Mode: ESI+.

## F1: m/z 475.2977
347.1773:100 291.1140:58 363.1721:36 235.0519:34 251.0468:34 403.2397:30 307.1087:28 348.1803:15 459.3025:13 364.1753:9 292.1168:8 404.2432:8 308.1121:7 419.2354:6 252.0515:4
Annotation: C28H44O4P+; most likely C28H43O4P as [M+H]+. No structure assigned. A better scan would help confirm this. (p = 0.79). Retention time: 6.0 min.
Peaks: 419.2354 C24H36O4P+; 403.2397 C24H36O3P+; 363.1721 C20H28O4P+; 347.1773 C20H28O3P+; 307.1087 C16H20O4P+; 291.1140 C16H20O3P+; 251.0468 C12H12O4P+; 235.0519 C12H12O3P+

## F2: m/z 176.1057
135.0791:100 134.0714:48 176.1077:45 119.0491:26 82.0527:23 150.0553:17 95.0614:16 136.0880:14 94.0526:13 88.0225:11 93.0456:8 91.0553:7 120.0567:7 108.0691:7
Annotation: No annotation. Retention time: 6.0 min.

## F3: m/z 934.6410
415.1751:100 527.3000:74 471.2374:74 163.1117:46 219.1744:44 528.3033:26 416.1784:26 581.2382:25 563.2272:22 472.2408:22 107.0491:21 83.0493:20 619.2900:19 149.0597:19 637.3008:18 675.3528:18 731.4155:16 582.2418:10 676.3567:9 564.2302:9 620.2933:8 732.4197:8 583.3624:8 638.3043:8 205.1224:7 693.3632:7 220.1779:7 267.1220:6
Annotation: Likely CC(C)(C)c1cc(CCC(=O)OCC(CO)(COC(=O)CCc2cc(C(C)(C)C)c(O)c(C(C)(C)C)c2)COC(=O)CCc2cc(C(C)(C)C)c(O)c(C(C)(C)C)c2)cc(C(C)(C)C)c1O (C56H84O10, [M+NH4]+). (p = 0.75). Retention time: 6.0 min.
Structure candidates for C56H84O10 [M+NH4]+, most likely first: CC(C)(C)c1cc(CCC(=O)OCC(CO)(COC(=O)CCc2cc(C(C)(C)C)c(O)c(C(C)(C)C)c2)COC(=O)CCc2cc(C(C)(C)C)c(O)c(C(C)(C)C)c2)cc(C(C)(C)C)c1O: 0.75; something else: 0.25
Peaks: 693.3632 C40H53O10+; 637.3008 C36H45O10+; 583.3624 C35H51O7+; 581.2382 C32H37O10+; 527.3000 C31H43O7+; 471.2374 C27H35O7+; 415.1751 C23H27O7+; 267.1220 C14H19O5+; 219.1744 C15H23O+ from *Cc1cc(C(C)(C)C)c(O)c(C(C)(C)C)c1; 205.1224 C13H17O2+; 163.1117 C11H15O+; 149.0597 C9H9O2+; 107.0491 C7H7O+ hydroxybenzyl; 83.0493 C5H7O+

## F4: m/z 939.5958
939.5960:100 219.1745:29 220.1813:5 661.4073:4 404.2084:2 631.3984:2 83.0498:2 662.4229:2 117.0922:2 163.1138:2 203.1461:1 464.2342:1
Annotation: [M+Na]+ of C56H84O10; best candidate, uncertain: CC(C)(C)c1cc(CCC(=O)OCC(CO)(COC(=O)CCc2cc(C(C)(C)C)c(O)c(C(C)(C)C)c2)COC(=O)CCc2cc(C(C)(C)C)c(O)c(C(C)(C)C)c2)cc(C(C)(C)C)c1O. (p = 0.50). Retention time: 6.0 min.
Structure candidates for C56H84O10 [M+Na]+, most likely first: CC(C)(C)c1cc(CCC(=O)OCC(CO)(COC(=O)CCc2cc(C(C)(C)C)c(O)c(C(C)(C)C)c2)COC(=O)CCc2cc(C(C)(C)C)c(O)c(C(C)(C)C)c2)cc(C(C)(C)C)c1O: 0.50; something else: 0.50
Peaks: 939.5960 C56H84NaO10+ precursor; 220.1813 C15H24O+•; 219.1745 C15H23O+; 83.0498 C5H7O+

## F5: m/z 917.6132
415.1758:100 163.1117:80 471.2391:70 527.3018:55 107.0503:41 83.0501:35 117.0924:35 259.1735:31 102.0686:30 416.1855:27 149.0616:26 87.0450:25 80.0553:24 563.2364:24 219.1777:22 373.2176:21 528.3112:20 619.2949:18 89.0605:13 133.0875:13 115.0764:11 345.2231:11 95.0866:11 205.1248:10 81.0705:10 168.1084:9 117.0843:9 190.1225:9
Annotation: Best ion formula, uncertain: C56H85O10+. (p = 0.77). Retention time: 6.0 min.
Structure candidates for C56H84O10 [M+H]+, most likely first: CC(C)(C)c1cc(CCC(=O)OCC(CO)(COC(=O)CCc2cc(C(C)(C)C)c(O)c(C(C)(C)C)c2)COC(=O)CCc2cc(C(C)(C)C)c(O)c(C(C)(C)C)c2)cc(C(C)(C)C)c1O: 0.30; something else: 0.70
Peaks: 528.3112 C31H44O7+•; 527.3018 C31H43O7+; 471.2391 C27H35O7+; 416.1855 C23H28O7+•; 415.1758 C23H27O7+; 373.2176 C26H29O2+; 345.2231 C25H29O+; 163.1117 C11H15O+; 115.0764 C6H11O2+; 95.0866 C7H11+; 87.0450 C4H7O2+; 83.0501 C5H7O+; 81.0705 C6H9+

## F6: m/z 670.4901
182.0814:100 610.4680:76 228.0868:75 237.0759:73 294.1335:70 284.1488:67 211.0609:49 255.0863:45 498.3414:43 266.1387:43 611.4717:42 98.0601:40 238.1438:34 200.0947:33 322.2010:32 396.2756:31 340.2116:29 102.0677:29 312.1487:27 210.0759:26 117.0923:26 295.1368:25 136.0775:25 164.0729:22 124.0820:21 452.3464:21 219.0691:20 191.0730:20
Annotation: Losses from the precursor: C2H4O2 to 610.4680. Retention time: 6.0 min.

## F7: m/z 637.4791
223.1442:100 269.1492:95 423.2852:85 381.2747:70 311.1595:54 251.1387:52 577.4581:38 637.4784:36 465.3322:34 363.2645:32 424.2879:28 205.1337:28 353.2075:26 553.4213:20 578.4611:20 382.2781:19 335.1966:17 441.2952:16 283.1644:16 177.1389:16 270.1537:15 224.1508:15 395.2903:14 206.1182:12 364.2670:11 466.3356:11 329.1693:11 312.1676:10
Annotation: Losses from the precursor: C2H4O2 to 577.4581. Tentative formulas, best first: C36H65N2O7+ (92% of fragment height). Retention time: 6.1 min.

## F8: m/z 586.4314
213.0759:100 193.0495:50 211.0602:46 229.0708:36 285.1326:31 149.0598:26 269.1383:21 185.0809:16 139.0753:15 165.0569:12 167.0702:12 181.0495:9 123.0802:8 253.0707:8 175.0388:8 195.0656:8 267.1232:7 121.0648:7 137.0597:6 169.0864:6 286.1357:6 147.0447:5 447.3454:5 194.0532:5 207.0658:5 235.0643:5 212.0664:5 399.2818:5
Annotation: Best ion formula, uncertain: C32H60NO8+. (p = 0.59). Retention time: 6.1 min.
Peaks: 285.1326 C14H21O6+; 269.1383 C14H21O5+; 267.1232 C14H19O5+; 253.0707 C12H13O6+; 229.0708 C10H13O6+; 213.0759 C10H13O5+; 211.0602 C10H11O5+; 207.0658 C11H11O4+; 195.0656 C10H11O4+; 193.0495 C10H9O4+; 185.0809 C9H13O4+; 181.0495 C9H9O4+; 175.0388 C10H7O3+; 169.0864 C9H13O3+; 167.0702 C9H11O3+; 165.0569 C12H7N+•; 149.0598 C9H9O2+; 147.0447 C9H7O2+; 139.0753 C8H11O2+; 137.0597 C8H9O2+; 123.0802 C8H11O+; 121.0648 C8H9O+

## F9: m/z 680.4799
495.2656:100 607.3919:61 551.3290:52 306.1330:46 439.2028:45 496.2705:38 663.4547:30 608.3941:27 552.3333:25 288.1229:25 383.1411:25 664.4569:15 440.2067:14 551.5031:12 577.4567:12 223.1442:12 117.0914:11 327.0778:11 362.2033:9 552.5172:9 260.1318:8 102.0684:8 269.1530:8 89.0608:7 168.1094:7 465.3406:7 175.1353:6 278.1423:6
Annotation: Likely Tris(2,4-di-tert-butylphenyl)phosphate, CC(C)(C)c1ccc(OP(=O)(Oc2ccc(C(C)(C)C)cc2C(C)(C)C)Oc2ccc(C(C)(C)C)cc2C(C)(C)C)c(C(C)(C)C)c1 (C42H63O4P, [M+NH4]+). Class: Organic phosphoric acids and derivatives. (p = 0.81). Retention time: 6.1 min.
Structure candidates for C42H63O4P [M+NH4]+, most likely first: Tris(2,4-di-tert-butylphenyl)phosphate, CC(C)(C)c1ccc(OP(=O)(Oc2ccc(C(C)(C)C)cc2C(C)(C)C)Oc2ccc(C(C)(C)C)cc2C(C)(C)C)c(C(C)(C)C)c1: 0.81; something else: 0.19
Peaks: 663.4547 C42H64O4P+; 607.3919 C38H56O4P+; 551.3290 C34H48O4P+; 495.2656 C30H40O4P+; 439.2028 C26H32O4P+; 383.1411 C22H24O4P+; 327.0778 C18H16O4P+

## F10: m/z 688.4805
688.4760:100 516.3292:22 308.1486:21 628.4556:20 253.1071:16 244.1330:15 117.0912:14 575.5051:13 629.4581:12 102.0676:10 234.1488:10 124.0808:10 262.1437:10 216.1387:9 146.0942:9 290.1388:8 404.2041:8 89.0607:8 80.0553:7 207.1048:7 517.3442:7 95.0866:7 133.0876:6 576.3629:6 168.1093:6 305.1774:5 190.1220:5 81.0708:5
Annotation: Best ion formula, uncertain: C38H67NNaO8+. A better scan would help confirm this. (p = 0.56). Retention time: 6.1 min.
Peaks: 688.4760 C38H67NNaO8+ precursor; 628.4556 C36H63NNaO6+; 576.3629 C31H53NaO8+•; 575.5051 C37H67O4+; 516.3292 C28H47NNaO6+; 404.2041 C20H31NNaO6+; 305.1774 C21H23NO+•; 290.1388 C16H20NO4+; 262.1437 C15H20NO3+; 253.1071 C13H17O5+; 244.1330 C15H18NO2+; 234.1488 C14H20NO2+; 216.1387 C14H18NO+; 207.1048 C15H13N+•; 190.1220 C12H16NO+; 146.0942 C8H13NNa+; 117.0912 C6H13O2+; 95.0866 C7H11+; 81.0708 C6H9+

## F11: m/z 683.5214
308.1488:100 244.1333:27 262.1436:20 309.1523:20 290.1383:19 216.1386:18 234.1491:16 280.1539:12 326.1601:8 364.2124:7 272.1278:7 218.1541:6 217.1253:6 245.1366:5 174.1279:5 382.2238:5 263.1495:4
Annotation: Best ion formula, uncertain: C38H71N2O8+. (p = 0.58). Retention time: 6.1 min.
Peaks: 382.2238 C20H32NO6+; 364.2124 C20H30NO5+; 326.1601 C16H24NO6+; 308.1488 C16H22NO5+; 290.1383 C16H20NO4+; 280.1539 C15H22NO4+; 272.1278 C16H18NO3+; 262.1436 C15H20NO3+; 244.1333 C15H18NO2+; 234.1491 C14H20NO2+; 218.1541 C14H20NO+; 216.1386 C14H18NO+; 174.1279 C12H16N+

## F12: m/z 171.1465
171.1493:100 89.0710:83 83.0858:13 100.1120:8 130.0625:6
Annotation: C9H19N2O+; most likely C9H18N2O as [M+H]+. No structure assigned. (p = 0.89). Retention time: 6.1 min.
Peaks: 171.1493 C9H19N2O+ precursor; 100.1120 C6H14N+; 89.0710 C3H9N2O+; 83.0858 C6H11+

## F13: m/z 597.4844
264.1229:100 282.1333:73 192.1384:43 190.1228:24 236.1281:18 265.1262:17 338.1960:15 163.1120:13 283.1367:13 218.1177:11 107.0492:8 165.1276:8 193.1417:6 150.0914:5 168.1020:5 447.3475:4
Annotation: Best ion formula, uncertain: C39H65O4+. A better scan would help confirm this. Much of the strong signal is not assigned to this ion. Retention time: 6.2 min.

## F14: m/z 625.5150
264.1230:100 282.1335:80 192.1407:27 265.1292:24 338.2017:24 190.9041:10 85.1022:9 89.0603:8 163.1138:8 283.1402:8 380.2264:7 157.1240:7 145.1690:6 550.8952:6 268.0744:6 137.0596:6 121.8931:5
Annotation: No annotation. Retention time: 6.2 min.

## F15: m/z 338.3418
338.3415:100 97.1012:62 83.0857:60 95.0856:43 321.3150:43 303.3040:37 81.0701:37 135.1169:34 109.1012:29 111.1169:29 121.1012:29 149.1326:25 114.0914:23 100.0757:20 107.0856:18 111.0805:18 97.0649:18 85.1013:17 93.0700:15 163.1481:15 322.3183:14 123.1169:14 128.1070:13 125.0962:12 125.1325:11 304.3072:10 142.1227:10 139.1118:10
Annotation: C22H44NO+; most likely C22H43NO as [M+H]+. No structure assigned. Class: Fatty Acyls. (p = 0.98). Retention time: 6.2 min.
Peaks: 338.3415 C22H44NO+ precursor; 321.3150 C22H41O+; 303.3040 C22H39+; 163.1481 C12H19+; 149.1326 C11H17+; 142.1227 C8H16NO+; 139.1118 C9H15O+; 135.1169 C10H15+; 128.1070 C7H14NO+; 125.1325 C9H17+; 125.0962 C8H13O+; 123.1169 C9H15+; 121.1012 C9H13+; 114.0914 C6H12NO+; 111.1169 C8H15+; 111.0805 C7H11O+; 109.1012 C8H13+; 107.0856 C8H11+; 100.0757 C5H10NO+; 97.1012 C7H13+; 97.0649 C6H9O+; 95.0856 C7H11+; 93.0700 C7H9+; 85.1013 C6H13+; 83.0857 C6H11+; 81.0701 C6H9+

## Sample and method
Organism or sample type: Zea mays
Acquired on: Q-Exactive
Preparation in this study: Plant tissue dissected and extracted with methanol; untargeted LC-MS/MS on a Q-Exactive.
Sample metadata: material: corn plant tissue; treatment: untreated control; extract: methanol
Dataset: Corn-Bacillus Interaction V
